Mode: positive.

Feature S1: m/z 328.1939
peaks = [(73.0294,5),(88.1147,7),(89.0598,4,"C4H9O2+"),(98.9844,32),(102.1270,6),(133.0848,10,"C6H13O3+ (C7H17NO5 lost)"),(174.9954,6),(177.1099,8),(223.9453,9),(251.0002,5),(283.1758,65,"C12H27O7+ (CH3NO lost)"),(311.1685,88,"C13H27O8+ (NH3 lost)"),(328.1976,100,"precursor")]
What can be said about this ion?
Tentatively O=COCCOCCOCCOCCOCCOCCO or a related isomer (C13H26O8, [M+NH4]+). Estimated probability 0.52. Retention 17.1 min.
Chance of each structure for C13H26O8 [M+NH4]+: 41% O=COCCOCCOCCOCCOCCOCCO | 59% none of these

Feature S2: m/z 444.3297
peaks = [(121.0617,5),(133.0853,3),(165.0913,4,"C10H13O2+"),(177.1079,3),(209.1125,2),(233.1892,4,"C16H25O+"),(277.2155,4),(315.1822,39),(340.0001,2),(384.0062,3),(427.2642,2),(427.3051,75,"C24H43O6+ (NH3 lost)"),(427.3707,2),(444.3327,100,"precursor")]
What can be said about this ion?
Tentatively CC(C)(C)CC(C)(C)c1ccc(OCCOCCOCCOCCOCCO)cc1 (C24H42O6, [M+NH4]+). This scan alone may not settle the call. Estimated probability 0.63. Retention 17.9 min.
Chance of each structure for C24H42O6 [M+NH4]+: 63% CC(C)(C)CC(C)(C)c1ccc(OCCOCCOCCOCCOCCO)cc1 | 37% none of these

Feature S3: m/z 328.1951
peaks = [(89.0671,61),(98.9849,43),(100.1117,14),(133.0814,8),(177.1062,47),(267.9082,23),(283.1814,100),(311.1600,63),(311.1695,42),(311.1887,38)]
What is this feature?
Ion formula probably C13H30NO8+. This scan alone may not settle the call. Retention 18.1 min.

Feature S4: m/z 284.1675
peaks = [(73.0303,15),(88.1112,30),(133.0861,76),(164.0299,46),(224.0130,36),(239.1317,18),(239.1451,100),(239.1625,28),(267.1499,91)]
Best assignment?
Mass differences fit CH3NO to 239.1451. Fragments with one fitting formula: 88.1112 C5H14N+. Formula: undetermined. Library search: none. Retention 18.1 min.

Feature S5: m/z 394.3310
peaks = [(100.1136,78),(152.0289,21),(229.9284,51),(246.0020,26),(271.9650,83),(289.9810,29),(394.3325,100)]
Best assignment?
Ion formula probably C24H44NO3+. Retention 18.1 min.

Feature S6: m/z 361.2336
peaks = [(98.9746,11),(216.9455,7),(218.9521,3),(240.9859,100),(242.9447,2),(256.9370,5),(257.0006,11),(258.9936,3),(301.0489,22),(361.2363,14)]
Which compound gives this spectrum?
Ion formula C20H34NaO4+; adduct and structure open. Another ion of the same compound would help confirm this. Much of the strong signal is not assigned to this ion. Retention 18.2 min.

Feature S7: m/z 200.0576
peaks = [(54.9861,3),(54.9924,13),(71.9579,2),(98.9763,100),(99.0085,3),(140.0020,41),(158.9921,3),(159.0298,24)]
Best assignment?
Reads as calcium adduct ion (CaC7H14NO3+). Estimated probability 0.58. Retention 18.3 min.

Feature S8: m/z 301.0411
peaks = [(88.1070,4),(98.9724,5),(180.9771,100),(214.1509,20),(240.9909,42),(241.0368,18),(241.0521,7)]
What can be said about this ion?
Likely inorganic or metal-containing ion. Estimated probability 0.80. Retention 18.3 min.

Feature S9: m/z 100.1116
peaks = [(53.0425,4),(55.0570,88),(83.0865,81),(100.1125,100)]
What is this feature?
Ion formula C6H14N+; adduct and structure open. This scan alone may not settle the call. Retention 18.3 min.

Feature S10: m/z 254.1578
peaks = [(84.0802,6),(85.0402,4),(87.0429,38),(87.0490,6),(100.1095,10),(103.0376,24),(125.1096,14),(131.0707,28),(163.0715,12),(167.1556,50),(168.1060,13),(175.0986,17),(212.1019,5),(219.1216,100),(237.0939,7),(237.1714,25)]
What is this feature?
Mass differences fit H2O + NH3 to 219.1216. Fragments with one fitting formula: 84.0802 C5H10N+. Formula: undetermined. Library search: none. Retention 18.3 min.

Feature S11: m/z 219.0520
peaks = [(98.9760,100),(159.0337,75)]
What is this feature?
Likely metal adduct ion. Estimated probability 0.60. Retention 18.4 min.

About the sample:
Species: Rattus norvegicus
Treatment: rest (no exercise)
Strain: high capacity runner (HCR)
Method: positive mode
Material: isolated skeletal muscle mitochondria (gastrocnemius)
Project: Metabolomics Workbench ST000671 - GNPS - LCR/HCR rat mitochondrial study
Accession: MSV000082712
